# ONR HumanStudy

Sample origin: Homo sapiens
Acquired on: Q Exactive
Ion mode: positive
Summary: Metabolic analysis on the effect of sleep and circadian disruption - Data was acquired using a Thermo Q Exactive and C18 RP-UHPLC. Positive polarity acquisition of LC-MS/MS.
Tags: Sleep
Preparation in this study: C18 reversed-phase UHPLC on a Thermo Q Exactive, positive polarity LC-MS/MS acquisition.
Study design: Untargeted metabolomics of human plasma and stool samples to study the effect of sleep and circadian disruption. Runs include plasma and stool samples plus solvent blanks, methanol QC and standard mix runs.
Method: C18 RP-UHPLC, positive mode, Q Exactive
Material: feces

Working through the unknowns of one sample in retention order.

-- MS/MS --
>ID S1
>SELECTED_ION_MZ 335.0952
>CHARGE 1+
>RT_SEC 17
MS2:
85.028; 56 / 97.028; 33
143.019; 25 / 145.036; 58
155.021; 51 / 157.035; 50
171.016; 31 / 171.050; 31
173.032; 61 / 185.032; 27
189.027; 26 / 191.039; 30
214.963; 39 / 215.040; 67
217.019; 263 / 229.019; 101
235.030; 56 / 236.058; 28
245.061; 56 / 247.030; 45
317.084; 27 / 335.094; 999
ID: Precursor loses H2O to 317.084. Low-mass fragments fit 85.028 C4H5O2+. No confident formula. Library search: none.

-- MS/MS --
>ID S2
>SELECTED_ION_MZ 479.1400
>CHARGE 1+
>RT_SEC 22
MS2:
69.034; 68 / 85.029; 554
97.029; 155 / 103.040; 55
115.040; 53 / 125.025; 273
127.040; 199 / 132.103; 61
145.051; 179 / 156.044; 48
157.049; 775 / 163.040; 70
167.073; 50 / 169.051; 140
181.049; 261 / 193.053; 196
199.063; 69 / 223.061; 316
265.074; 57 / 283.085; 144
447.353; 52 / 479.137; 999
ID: Low-mass fragments fit 132.103 C6H14NO2+, 97.029 C5H5O2+, 85.029 C4H5O2+, 69.034 C4H5O+. No confident formula. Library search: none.

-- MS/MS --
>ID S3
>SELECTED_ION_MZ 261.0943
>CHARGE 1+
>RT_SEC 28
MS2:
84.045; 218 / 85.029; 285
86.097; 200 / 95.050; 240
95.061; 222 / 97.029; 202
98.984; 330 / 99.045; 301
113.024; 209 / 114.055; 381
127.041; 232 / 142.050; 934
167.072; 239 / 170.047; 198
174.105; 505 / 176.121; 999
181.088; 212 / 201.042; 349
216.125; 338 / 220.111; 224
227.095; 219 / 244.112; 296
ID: Low-mass fragments fit 142.050 C6H8NO3+, 114.055 C5H8NO2+, 99.045 C5H7O2+, 97.029 C5H5O2+, 95.050 C6H7O+, 85.029 C4H5O2+. No confident formula. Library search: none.

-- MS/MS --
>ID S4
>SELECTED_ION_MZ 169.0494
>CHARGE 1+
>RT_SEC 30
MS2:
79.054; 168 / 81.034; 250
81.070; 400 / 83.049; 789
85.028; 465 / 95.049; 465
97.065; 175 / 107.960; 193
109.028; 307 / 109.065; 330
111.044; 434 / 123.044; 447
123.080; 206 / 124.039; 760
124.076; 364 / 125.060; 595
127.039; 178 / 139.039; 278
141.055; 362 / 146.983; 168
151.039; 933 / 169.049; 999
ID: C8H9O4+; most likely C8H8O4 as [M+H]+. No structure assigned. (p = 0.78).
Fragment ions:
79.054 = C6H7+
81.034 = C5H5O+
81.070 = C6H9+
83.049 = C5H7O+
85.028 = C4H5O2+
95.049 = C6H7O+
97.065 = C6H9O+
109.028 = C6H5O2+
111.044 = C6H7O2+
123.044 = C7H7O2+
125.060 = C7H9O2+
127.039 = C6H7O3+
139.039 = C7H7O3+
141.055 = C7H9O3+
151.039 = C8H7O3+
169.049 = C8H9O4+ precursor

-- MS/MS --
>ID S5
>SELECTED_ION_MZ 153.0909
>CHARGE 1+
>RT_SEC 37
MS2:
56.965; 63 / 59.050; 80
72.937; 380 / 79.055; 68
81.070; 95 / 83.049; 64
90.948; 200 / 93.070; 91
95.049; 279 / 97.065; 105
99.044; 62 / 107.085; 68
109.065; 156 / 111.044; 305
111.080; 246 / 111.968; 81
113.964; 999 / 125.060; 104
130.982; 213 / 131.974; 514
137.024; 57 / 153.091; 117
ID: Ion formula C9H13O2+; adduct and structure open. Some main peaks are unassigned, so the spectrum may be mixed.

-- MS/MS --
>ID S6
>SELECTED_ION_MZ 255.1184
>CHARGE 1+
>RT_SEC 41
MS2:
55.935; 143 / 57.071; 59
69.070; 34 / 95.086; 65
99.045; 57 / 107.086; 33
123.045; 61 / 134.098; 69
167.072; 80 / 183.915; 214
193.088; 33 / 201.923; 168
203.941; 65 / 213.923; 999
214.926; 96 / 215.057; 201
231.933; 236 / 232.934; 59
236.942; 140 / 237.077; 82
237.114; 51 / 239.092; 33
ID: Low-mass fragments fit 123.045 C7H7O2+, 99.045 C5H7O2+, 95.086 C7H11+, 57.071 C4H9+. No confident formula. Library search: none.

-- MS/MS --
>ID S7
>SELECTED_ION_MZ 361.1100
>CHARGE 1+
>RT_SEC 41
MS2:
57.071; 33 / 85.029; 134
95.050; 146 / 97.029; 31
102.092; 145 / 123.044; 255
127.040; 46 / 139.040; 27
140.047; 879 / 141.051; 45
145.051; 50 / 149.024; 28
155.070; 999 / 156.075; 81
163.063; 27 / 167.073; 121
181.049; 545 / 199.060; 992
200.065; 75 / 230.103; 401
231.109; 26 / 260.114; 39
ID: Low-mass fragments fit 102.092 C5H12NO+, 95.050 C6H7O+, 85.029 C4H5O2+. No confident formula. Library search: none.

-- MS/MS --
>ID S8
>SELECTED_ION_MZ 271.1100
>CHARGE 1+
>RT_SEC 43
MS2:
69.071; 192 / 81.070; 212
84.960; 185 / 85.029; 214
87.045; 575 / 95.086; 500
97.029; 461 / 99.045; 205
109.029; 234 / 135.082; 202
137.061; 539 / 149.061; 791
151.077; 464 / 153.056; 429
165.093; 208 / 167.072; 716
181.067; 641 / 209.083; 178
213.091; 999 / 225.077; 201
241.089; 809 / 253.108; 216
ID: Low-mass fragments fit 109.029 C6H5O2+, 99.045 C5H7O2+, 97.029 C5H5O2+, 95.086 C7H11+, 87.045 C4H7O2+, 85.029 C4H5O2+, 81.070 C6H9+, 69.071 C5H9+. No confident formula. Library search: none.

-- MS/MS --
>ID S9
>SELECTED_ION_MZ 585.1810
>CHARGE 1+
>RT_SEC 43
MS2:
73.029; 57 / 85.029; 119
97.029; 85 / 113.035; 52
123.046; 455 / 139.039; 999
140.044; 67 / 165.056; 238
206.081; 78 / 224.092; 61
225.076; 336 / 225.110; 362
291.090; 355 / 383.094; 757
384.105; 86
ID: Ion formula C26H33O15+; adduct and structure open. A better scan would help confirm this.

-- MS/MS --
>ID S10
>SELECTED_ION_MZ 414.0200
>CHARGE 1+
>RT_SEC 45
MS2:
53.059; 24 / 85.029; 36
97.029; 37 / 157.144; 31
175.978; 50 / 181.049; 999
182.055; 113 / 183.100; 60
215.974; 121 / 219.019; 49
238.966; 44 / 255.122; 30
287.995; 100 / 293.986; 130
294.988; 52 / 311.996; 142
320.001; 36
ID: No confident formula. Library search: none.

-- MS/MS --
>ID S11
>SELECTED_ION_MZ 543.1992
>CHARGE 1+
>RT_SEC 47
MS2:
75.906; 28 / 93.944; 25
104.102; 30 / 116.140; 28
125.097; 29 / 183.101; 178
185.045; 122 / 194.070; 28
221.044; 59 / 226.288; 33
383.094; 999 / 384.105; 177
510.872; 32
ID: Ranked ion formulas (unconfirmed): C25H36O11P+, score 0.18. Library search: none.

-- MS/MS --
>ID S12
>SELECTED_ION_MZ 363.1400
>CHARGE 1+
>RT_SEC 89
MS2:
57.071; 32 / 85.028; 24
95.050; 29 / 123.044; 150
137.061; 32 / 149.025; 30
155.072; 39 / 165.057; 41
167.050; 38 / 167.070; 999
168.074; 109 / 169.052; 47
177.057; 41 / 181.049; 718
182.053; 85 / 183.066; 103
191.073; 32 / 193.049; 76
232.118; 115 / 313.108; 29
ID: Ion formula probably C19H23O7+. (p = 0.69).
Fragment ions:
123.044 = C7H7O2+
167.070 = C9H11O3+
181.049 = C9H9O4+
183.066 = C9H11O4+
193.049 = C10H9O4+

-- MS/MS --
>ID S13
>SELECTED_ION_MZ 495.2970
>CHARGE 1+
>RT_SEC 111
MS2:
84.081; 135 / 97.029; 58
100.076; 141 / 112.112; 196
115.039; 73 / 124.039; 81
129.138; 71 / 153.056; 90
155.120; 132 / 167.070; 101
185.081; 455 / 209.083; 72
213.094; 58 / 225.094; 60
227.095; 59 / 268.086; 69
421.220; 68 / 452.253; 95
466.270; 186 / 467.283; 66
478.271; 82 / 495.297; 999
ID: C28H39N4O4+; most likely C28H38N4O4 as [M+H]+. No structure assigned. Class: Macrolactams. A better scan would help confirm this. (p = 0.88).
Ranked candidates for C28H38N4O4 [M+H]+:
0.15 O=C1CC2NCCCNCCCCN(CCCN1)C(=O)CCc1ccc(O)c(c1)Oc1ccc2cc1 (in silico)
0.85 other
Fragment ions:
84.081 = C5H10N+
97.029 = C5H5O2+
100.076 = C5H10NO+
112.112 = C7H14N+
115.039 = C5H7O3+
124.039 = C6H6NO2+
129.138 = C7H17N2+
153.056 = C11H7N+•
167.070 = C9H11O3+
227.095 = C14H13NO2+•
268.086 = C18H10N3+
452.253 = C26H34N3O4+
466.270 = C27H36N3O4+
478.271 = C28H36N3O4+
495.297 = C28H39N4O4+ precursor

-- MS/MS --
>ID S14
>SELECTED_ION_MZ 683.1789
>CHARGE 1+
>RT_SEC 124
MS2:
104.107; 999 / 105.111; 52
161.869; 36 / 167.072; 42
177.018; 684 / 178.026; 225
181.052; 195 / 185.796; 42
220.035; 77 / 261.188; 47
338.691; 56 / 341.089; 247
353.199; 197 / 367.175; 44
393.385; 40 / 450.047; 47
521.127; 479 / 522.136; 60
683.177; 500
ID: C28H36NaO18+; most likely C28H36O18 as [M+Na]+. No structure assigned. Another ion of the same compound would help confirm this. (p = 0.83).
Fragment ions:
177.018 = C9H5O4+
178.026 = C9H6O4+•
341.089 = C15H17O9+
521.127 = C22H26NaO13+
683.177 = C28H36NaO18+ precursor

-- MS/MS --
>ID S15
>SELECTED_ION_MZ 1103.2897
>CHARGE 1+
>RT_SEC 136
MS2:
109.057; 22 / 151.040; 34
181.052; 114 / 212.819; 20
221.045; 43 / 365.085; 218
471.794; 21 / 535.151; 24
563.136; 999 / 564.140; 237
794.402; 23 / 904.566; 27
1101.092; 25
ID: Ion formula C48H56NaO28+; adduct and structure open. Another ion of the same compound would help confirm this. Some main peaks are unassigned, so the spectrum may be mixed.

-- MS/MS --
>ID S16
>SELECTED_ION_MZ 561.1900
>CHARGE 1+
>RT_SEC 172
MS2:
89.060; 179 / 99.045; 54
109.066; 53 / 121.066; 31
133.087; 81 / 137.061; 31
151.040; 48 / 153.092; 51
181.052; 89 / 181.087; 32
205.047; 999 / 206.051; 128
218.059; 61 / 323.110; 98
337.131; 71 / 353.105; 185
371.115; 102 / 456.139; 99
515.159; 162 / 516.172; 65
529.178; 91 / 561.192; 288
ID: Low-mass fragments fit 109.066 C7H9O+, 99.045 C5H7O2+, 89.060 C4H9O2+. No confident formula. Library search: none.

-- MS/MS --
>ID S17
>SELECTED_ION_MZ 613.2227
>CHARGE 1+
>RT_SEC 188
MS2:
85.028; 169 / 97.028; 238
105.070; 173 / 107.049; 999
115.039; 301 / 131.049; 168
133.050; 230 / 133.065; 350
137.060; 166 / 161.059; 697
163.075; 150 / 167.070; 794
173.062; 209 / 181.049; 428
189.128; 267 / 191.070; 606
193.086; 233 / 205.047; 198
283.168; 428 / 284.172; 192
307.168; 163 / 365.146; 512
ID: C32H37O12+; most likely C32H36O12 as [M+H]+. No structure assigned. A better scan would help confirm this. (p = 0.73).
Fragment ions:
85.028 = C4H5O2+
97.028 = C5H5O2+
105.070 = C8H9+
107.049 = C7H7O+
115.039 = C5H7O3+
131.049 = C9H7O+
133.050 = C5H9O4+
133.065 = C9H9O+
137.060 = C8H9O2+
161.059 = C10H9O2+
163.075 = C10H11O2+
167.070 = C9H11O3+
181.049 = C9H9O4+
189.128 = C13H17O+
191.070 = C11H11O3+
193.086 = C11H13O3+
283.168 = C19H23O2+
307.168 = C21H23O2+
365.146 = C15H25O10+

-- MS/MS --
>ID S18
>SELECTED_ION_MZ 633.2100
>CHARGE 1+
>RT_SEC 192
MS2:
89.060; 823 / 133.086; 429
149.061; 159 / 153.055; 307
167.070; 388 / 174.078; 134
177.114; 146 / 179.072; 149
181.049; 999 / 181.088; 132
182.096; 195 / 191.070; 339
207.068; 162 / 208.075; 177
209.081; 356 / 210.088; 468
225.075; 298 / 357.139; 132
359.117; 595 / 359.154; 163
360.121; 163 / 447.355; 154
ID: Low-mass fragments fit 89.060 C4H9O2+. No confident formula. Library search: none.

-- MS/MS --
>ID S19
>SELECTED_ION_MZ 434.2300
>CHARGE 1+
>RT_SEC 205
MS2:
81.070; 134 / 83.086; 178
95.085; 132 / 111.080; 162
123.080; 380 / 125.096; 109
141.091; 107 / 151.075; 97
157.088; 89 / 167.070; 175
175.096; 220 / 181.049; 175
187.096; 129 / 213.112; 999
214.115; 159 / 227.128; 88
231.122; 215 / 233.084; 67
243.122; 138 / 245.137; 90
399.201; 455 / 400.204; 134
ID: Low-mass fragments fit 95.085 C7H11+, 83.086 C6H11+, 81.070 C6H9+. No confident formula. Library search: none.

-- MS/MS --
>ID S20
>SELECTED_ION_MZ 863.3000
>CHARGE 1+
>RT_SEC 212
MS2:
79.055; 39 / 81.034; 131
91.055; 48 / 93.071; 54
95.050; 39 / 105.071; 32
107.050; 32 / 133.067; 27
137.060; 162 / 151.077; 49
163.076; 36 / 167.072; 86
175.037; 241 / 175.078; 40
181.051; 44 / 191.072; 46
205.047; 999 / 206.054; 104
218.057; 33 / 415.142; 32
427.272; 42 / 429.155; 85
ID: Low-mass fragments fit 93.071 C7H9+, 81.034 C5H5O+. No confident formula. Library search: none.

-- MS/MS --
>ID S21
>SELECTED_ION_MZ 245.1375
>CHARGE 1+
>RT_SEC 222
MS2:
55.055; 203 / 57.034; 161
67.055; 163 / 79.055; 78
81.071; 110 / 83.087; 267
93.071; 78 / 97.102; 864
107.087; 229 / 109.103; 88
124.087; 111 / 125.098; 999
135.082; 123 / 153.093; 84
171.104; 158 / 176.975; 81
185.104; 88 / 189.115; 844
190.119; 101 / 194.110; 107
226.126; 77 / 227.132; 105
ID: Low-mass fragments fit 93.071 C7H9+, 83.087 C6H11+, 81.071 C6H9+, 79.055 C6H7+, 67.055 C5H7+, 57.034 C3H5O+, 55.055 C4H7+. No confident formula. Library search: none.

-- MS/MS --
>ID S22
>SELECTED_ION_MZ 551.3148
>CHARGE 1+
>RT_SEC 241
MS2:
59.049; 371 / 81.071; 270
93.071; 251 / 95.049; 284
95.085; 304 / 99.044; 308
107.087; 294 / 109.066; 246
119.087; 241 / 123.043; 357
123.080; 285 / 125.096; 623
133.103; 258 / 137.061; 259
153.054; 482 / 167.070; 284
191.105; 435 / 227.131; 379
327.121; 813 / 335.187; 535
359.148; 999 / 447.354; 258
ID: Low-mass fragments fit 119.087 C9H11+, 109.066 C7H9O+, 107.087 C8H11+, 95.085 C7H11+, 93.071 C7H9+, 81.071 C6H9+, 59.049 C3H7O+. No confident formula. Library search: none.
